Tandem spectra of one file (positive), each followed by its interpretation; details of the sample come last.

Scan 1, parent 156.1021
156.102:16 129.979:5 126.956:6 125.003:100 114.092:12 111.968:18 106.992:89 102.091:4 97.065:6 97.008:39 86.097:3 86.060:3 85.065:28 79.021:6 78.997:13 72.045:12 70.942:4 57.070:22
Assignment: Composition C8H14NO2+; not identified further. Another ion of the same compound would help confirm this. Some main peaks are unassigned, so the spectrum may be mixed. Eluted at 1.4 min.

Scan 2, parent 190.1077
173.081:6[C8H13O4+ loss of NH3] 167.977:14 150.059:11 146.060:6 145.069:6 144.066:100[C6H10NO3+ loss of C2H6O] 144.028:6 133.032:6 131.086:9 130.065:21 126.055:10[C6H8NO2+ loss of C2H8O2] 104.053:21 102.055:18[C4H8NO2+ loss of C4H8O2] 98.060:14[C5H8NO+ loss of C3H8O3] 81.034:11[C5H5O+] 74.060:7[C3H8NO+] 72.045:6[C3H6NO+] 56.050:9[C3H6N+]
Assignment: Best ion formula, uncertain: C8H16NO4+. Eluted at 1.2 min.

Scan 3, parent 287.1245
264.873:11 241.118:22[C11H17N2O4+ loss of CH2O2] 226.894:9 208.884:14 196.117:9 195.113:38[C10H15N2O2+ loss of C2H4O4] 155.082:12[C7H11N2O2+] 144.139:24 142.123:11[C8H16NO+] 130.087:100[C6H12NO2+] 127.087:12[C6H11N2O+] 102.092:8[C5H12NO+] 98.060:11[C5H8NO+] 90.977:15 86.097:14[C5H12N+] 84.081:40[C5H10N+] 72.081:11[C4H10N+] 70.065:22[C4H8N+]
Assignment: Best ion formula, uncertain: C12H19N2O6+. Eluted at 1.3 min.
